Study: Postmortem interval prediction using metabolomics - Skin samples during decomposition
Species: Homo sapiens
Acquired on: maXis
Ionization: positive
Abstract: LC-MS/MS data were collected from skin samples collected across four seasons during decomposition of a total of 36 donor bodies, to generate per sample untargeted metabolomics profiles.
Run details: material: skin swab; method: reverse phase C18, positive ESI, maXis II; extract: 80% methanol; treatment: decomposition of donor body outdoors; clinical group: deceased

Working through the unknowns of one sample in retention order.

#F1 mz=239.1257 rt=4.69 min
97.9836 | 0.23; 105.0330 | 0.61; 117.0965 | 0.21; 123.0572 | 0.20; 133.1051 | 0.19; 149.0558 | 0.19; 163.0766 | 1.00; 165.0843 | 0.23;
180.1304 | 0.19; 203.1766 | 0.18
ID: The ion is C13H19O4+. A better scan would help confirm this.

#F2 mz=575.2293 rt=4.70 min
233.0751 | 0.12; 261.1068 | 0.39; 335.1669 | 0.08; 337.1032 | 1.00 C18H18NaO5+; 337.1876 | 0.07 C15H29O8+; 338.1035 | 0.21; 365.1365 | 0.87; 366.1409 | 0.26;
367.1120 | 0.08 C19H20NaO6+; 573.2961 | 0.08
ID: Best ion formula, uncertain: C31H36NaO9+. A better scan would help confirm this. Estimated probability 0.69.

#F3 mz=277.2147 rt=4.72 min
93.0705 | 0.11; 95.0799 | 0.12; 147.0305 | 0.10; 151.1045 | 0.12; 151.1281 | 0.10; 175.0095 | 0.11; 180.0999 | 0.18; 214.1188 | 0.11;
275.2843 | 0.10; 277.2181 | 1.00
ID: Best ion formula, uncertain: C18H29O2+. A better scan would help confirm this.

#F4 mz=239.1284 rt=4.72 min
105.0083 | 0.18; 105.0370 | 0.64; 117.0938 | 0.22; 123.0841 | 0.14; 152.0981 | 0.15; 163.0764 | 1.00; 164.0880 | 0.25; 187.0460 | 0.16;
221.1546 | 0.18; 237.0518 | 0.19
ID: Best ion formula, uncertain: C13H19O4+. A better scan would help confirm this. Some main peaks are unassigned, so the spectrum may be mixed.

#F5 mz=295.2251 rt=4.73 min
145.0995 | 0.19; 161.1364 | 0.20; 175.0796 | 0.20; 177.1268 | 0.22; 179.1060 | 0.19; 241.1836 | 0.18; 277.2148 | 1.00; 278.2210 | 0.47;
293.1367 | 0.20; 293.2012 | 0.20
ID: Best ion formula, uncertain: C18H31O3+. Some main peaks are unassigned, so the spectrum may be mixed.

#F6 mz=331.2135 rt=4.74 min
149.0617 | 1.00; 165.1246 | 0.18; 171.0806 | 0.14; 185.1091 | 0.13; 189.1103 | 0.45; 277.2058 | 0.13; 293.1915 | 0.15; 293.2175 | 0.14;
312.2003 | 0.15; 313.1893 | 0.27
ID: Best ion formula, uncertain: C17H31O6+. A better scan would help confirm this. Some main peaks are unassigned, so the spectrum may be mixed.

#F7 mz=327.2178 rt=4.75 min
159.1157 | 0.11 C12H15+; 209.1196 | 0.12 C12H17O3+; 263.1952 | 0.24; 273.1754 | 0.39; 289.1761 | 0.14; 291.1973 | 1.00 C18H27O3+ (loss of 2 H2O); 292.1747 | 0.12; 292.2042 | 0.19;
309.2033 | 0.73 C18H29O4+ (loss of H2O); 310.2075 | 0.20
ID: Ion C18H31O5+, likely [M+H]+ of C18H30O5; structure open. A better scan would help confirm this. Estimated probability 0.75.

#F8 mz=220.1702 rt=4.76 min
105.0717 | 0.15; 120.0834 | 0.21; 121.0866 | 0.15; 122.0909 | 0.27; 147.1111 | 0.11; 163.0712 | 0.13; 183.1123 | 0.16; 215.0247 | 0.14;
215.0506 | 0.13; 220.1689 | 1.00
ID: The ion is C14H22NO+. A better scan would help confirm this. Some main peaks are unassigned, so the spectrum may be mixed.

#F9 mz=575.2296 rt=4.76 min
261.1089 | 0.36 C13H18NaO4+; 262.1106 | 0.14; 300.2621 | 0.13; 300.2942 | 0.08; 337.1044 | 1.00; 338.1073 | 0.15; 365.0748 | 0.10; 365.1371 | 0.81;
366.1258 | 0.17; 573.2985 | 0.16
ID: Best ion formula, uncertain: C31H36NaO9+. A better scan would help confirm this. Estimated probability 0.64.

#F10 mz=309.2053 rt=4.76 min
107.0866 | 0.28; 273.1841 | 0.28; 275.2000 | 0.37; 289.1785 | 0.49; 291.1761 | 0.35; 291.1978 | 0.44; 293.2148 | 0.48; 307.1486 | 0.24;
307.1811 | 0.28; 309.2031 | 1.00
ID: Best ion formula, uncertain: C18H29O4+.

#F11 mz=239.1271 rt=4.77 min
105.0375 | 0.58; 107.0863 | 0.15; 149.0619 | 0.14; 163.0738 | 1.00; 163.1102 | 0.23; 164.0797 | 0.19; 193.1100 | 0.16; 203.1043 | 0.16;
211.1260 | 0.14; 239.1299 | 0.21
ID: The ion is C13H19O4+. A better scan would help confirm this.

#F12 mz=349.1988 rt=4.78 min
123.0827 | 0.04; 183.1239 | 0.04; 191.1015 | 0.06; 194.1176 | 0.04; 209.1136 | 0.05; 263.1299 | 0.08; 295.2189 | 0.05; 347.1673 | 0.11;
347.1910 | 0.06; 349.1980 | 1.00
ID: The ion is C18H30NaO5+. Another ion of the same compound would help confirm this.

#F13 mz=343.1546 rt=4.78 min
105.0346 | 0.12 C7H5O+; 127.1129 | 0.04; 155.1117 | 0.05; 163.0468 | 0.07; 163.0767 | 1.00 C10H11O2+; 164.0759 | 0.10; 263.1132 | 0.04; 307.1928 | 0.10;
323.1860 | 0.05; 327.2328 | 0.04
ID: [M+H]+ of C20H22O5; best candidate, uncertain: Di(propylene glycol) dibenzoate, CC(COCC(C)OC(=O)c1ccccc1)OC(=O)c1ccccc1. Estimated probability 0.59.
Possible structures for C20H22O5 [M+H]+ (probability): Di(propylene glycol) dibenzoate, CC(COCC(C)OC(=O)c1ccccc1)OC(=O)c1ccccc1 (0.59); 2-(2-benzoyloxypropoxy)propyl benzoate, CC(COC(=O)c1ccccc1)OCC(C)OC(=O)c1ccccc1 (0.06); not listed (0.35)

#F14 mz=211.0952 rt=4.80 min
105.0372 | 0.24; 147.1227 | 0.11; 148.9899 | 0.09; 149.0599 | 1.00 C9H9O2+ (*CCOC(=O)c1ccccc1); 150.0646 | 0.18; 151.0945 | 0.08; 155.1103 | 0.08; 176.1090 | 0.12;
189.0422 | 0.09; 193.1088 | 0.12
ID: Likely 2-(2-Hydroxyethoxy)ethyl benzoate, O=C(OCCOCCO)c1ccccc1 (C11H14O4, [M+H]+). Likely class: Benzene and substituted derivatives. A better scan would help confirm this. Estimated probability 0.73.
Possible structures for C11H14O4 [M+H]+ (probability): 2-(2-Hydroxyethoxy)ethyl benzoate, O=C(OCCOCCO)c1ccccc1 (0.73); not listed (0.27)

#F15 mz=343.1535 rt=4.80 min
105.0352 | 0.19 C7H5O+; 106.0350 | 0.04; 133.0873 | 0.04; 155.1018 | 0.04; 161.1039 | 0.04; 163.0754 | 1.00 C10H11O2+; 164.0764 | 0.12; 189.1073 | 0.04;
225.1049 | 0.05; 307.1842 | 0.04
ID: [M+H]+ of C20H22O5; best candidate, uncertain: Di(propylene glycol) dibenzoate, CC(COCC(C)OC(=O)c1ccccc1)OC(=O)c1ccccc1. A better scan would help confirm this. Estimated probability 0.51.
Possible structures for C20H22O5 [M+H]+ (probability): Di(propylene glycol) dibenzoate, CC(COCC(C)OC(=O)c1ccccc1)OC(=O)c1ccccc1 (0.51); 2-(2-benzoyloxypropoxy)propyl benzoate, CC(COC(=O)c1ccccc1)OCC(C)OC(=O)c1ccccc1 (0.07); 3-(3-benzoyloxypropoxy)propyl benzoate, O=C(OCCCOCCCOC(=O)c1ccccc1)c1ccccc1 (0.05); not listed (0.37)

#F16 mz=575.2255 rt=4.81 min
233.0813 | 0.14 C13H13O4+; 261.1113 | 0.56; 262.1140 | 0.15; 329.1790 | 0.13; 337.1077 | 1.00; 338.1086 | 0.29; 365.1382 | 0.73; 366.1221 | 0.16;
572.3303 | 0.11; 573.2961 | 0.09
ID: Best ion formula, uncertain: C31H36NaO9+. A better scan would help confirm this. Estimated probability 0.72.

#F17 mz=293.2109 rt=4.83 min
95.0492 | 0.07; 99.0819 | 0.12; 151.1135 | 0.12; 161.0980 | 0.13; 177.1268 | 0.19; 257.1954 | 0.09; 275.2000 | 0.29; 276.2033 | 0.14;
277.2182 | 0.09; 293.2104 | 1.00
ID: The ion is C18H29O3+.

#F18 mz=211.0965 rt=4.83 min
97.0285 | 0.06 C5H5O2+; 105.0362 | 0.34; 107.0889 | 0.04; 149.0586 | 1.00 C9H9O2+ (*CCOC(=O)c1ccccc1); 150.0645 | 0.07; 161.9991 | 0.05; 168.1187 | 0.07; 193.1248 | 0.07;
195.1267 | 0.05
ID: Likely 2-(2-Hydroxyethoxy)ethyl benzoate, O=C(OCCOCCO)c1ccccc1 (C11H14O4, [M+H]+). Likely class: Benzene and substituted derivatives. A better scan would help confirm this. Estimated probability 0.76.
Possible structures for C11H14O4 [M+H]+ (probability): 2-(2-Hydroxyethoxy)ethyl benzoate, O=C(OCCOCCO)c1ccccc1 (0.76); not listed (0.24)

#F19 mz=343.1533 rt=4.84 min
99.0351 | 0.04; 105.0370 | 0.24; 123.0828 | 0.04; 123.1173 | 0.04 C9H15+; 163.0762 | 1.00 C10H11O2+; 164.0787 | 0.14; 187.0889 | 0.04; 273.1312 | 0.04;
295.2071 | 0.05; 319.1379 | 0.04
ID: [M+H]+ of C20H22O5; best candidate, uncertain: Di(propylene glycol) dibenzoate, CC(COCC(C)OC(=O)c1ccccc1)OC(=O)c1ccccc1. Likely class: Benzene and substituted derivatives. Estimated probability 0.55.
Possible structures for C20H22O5 [M+H]+ (probability): Di(propylene glycol) dibenzoate, CC(COCC(C)OC(=O)c1ccccc1)OC(=O)c1ccccc1 (0.55); 2-(2-benzoyloxypropoxy)propyl benzoate, CC(COC(=O)c1ccccc1)OCC(C)OC(=O)c1ccccc1 (0.07); 3-(3-benzoyloxypropoxy)propyl benzoate, O=C(OCCCOCCCOC(=O)c1ccccc1)c1ccccc1 (0.07); not listed (0.31)

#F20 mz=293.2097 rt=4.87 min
107.0488 | 0.06 C7H7O+; 149.0976 | 0.06 C10H13O+; 151.1133 | 0.06 C10H15O+; 177.1284 | 0.06 C12H17O+; 189.1105 | 0.15; 191.1356 | 0.08; 275.1980 | 1.00 C18H27O2+ (loss of H2O); 276.2049 | 0.18;
277.2124 | 0.06; 293.2100 | 0.79 C18H29O3+ precursor
ID: Ion C18H29O3+, likely [M+H]+ of C18H28O3; structure open. Estimated probability 0.82.

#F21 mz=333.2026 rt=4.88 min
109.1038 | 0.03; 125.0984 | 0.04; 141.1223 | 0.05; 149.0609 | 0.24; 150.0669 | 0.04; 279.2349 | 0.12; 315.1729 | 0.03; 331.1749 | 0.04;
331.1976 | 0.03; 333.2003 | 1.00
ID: Unassigned.

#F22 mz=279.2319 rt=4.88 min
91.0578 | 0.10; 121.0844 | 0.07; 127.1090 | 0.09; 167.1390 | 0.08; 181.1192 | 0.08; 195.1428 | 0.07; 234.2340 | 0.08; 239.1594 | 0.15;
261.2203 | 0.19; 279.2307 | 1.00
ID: Best ion formula, uncertain: C18H31O2+.

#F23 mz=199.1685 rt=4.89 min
93.0695 | 0.06 C7H9+; 97.0647 | 0.09 C6H9O+; 97.1023 | 0.12 C7H13+; 111.0835 | 0.10; 123.1209 | 0.10; 163.1494 | 0.88 C12H19+ (loss of 2 H2O); 164.1470 | 0.16; 181.1574 | 1.00 C12H21O+ (loss of H2O);
182.1543 | 0.12; 199.1681 | 0.42 C12H23O2+ precursor
ID: [M+H]+ of C12H22O2; probably gamma-Dodecalactone, CCCCCCCCC1CCC(=O)O1 or a near isomer. Likely class: Lactones. Estimated probability 0.70.
Possible structures for C12H22O2 [M+H]+ (probability): 5-Dodecanolide, CCCCCCCC1CCCC(=O)O1 (0.30); gamma-Dodecalactone, CCCCCCCCC1CCC(=O)O1 (0.09); 7-Hexyloxepan-2-one, CCCCCCC1CCCCC(=O)O1 (0.09); not listed (0.52)

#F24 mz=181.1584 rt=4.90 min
93.0698 | 0.39 C7H9+ (loss of C5H12O); 97.1028 | 0.46 C7H13+ (loss of C5H8O); 135.0798 | 0.45; 136.0962 | 0.28; 141.9620 | 0.28; 159.9711 | 0.32; 163.1469 | 1.00 C12H19+ (loss of H2O)
ID: Ion C12H21O+, likely [M+H]+ of C12H20O; structure open. Estimated probability 0.71.
Possible structures (probability): 7a-methyl-5-propan-2-yl-3,3a,4,7-tetrahydro-2H-1-benzofuran, CC(C)C1=CCC2(C)OCCC2C1 as [M+H]+ (0.11); 5-methyl-7-oxaspiro[5.6]dodec-9-ene, CC1CCCCC12CCC=CCO2 as [M+H]+ (0.04); 1,3-dimethyladamantan-2-ol, CC12CC3CC(C1)CC(C)(C3)C2O as [M+H]+ (0.03); 5-Dodecanolide, CCCCCCCC1CCCC(=O)O1 as [M+H-H2O]+ (0.03); not listed (0.79)

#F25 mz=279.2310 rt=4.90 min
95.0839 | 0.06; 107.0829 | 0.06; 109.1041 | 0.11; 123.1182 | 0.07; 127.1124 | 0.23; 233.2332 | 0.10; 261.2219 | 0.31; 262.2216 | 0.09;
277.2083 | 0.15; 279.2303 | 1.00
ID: Best ion formula, uncertain: C18H31O2+.

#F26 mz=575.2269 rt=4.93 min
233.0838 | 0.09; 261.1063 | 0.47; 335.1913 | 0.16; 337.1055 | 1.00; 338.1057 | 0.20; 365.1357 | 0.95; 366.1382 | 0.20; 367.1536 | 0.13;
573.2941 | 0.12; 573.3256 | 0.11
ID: Ion C31H36NaO9+, likely [M+Na]+ of C31H36O9; structure open. A better scan would help confirm this. Estimated probability 0.74.

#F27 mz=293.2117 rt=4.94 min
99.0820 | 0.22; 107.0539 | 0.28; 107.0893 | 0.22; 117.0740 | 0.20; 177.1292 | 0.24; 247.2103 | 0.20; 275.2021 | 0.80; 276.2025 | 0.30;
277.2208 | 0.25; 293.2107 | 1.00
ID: Best ion formula, uncertain: C18H29O3+. Some main peaks are unassigned, so the spectrum may be mixed.

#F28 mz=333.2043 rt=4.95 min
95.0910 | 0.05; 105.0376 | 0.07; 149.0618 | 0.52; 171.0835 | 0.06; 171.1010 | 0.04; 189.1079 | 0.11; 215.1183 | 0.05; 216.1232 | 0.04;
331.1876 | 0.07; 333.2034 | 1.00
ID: Best ion formula, uncertain: C20H29O4+. A better scan would help confirm this.

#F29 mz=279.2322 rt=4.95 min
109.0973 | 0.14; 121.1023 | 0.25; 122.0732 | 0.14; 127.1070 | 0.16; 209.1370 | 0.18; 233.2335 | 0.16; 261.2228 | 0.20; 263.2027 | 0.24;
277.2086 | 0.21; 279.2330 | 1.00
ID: Best ion formula, uncertain: C18H31O2+.

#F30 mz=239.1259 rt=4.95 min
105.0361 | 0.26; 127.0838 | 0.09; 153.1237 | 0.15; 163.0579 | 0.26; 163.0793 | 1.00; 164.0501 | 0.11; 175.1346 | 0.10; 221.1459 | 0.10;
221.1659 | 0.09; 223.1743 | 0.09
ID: The ion is C13H19O4+. A better scan would help confirm this. Some main peaks are unassigned, so the spectrum may be mixed.

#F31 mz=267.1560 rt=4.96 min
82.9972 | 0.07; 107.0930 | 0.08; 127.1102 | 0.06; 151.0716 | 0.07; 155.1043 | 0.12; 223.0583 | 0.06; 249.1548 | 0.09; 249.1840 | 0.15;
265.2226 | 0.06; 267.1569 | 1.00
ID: Best ion formula, uncertain: C15H23O4+. A better scan would help confirm this.

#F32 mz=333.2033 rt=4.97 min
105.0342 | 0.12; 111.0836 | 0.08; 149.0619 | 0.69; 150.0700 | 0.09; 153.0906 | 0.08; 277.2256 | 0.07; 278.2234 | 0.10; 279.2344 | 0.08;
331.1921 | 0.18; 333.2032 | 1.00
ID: Best ion formula, uncertain: C20H29O4+. A better scan would help confirm this.

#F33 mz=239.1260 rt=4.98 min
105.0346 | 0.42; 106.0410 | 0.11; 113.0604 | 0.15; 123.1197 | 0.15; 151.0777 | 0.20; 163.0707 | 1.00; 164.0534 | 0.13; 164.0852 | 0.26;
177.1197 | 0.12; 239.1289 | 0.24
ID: The ion is C13H19O4+. A better scan would help confirm this.

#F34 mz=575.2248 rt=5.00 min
261.1089 | 0.55 C13H18NaO4+; 335.2185 | 0.21; 337.1025 | 0.84 C18H18NaO5+; 338.1077 | 0.12; 365.0900 | 0.11 C17H17O9+; 365.1373 | 1.00; 366.1440 | 0.24; 393.2114 | 0.11;
573.2928 | 0.14; 573.3453 | 0.14
ID: Ion C31H36NaO9+, likely [M+Na]+ of C31H36O9; structure open. A better scan would help confirm this. Estimated probability 0.74.
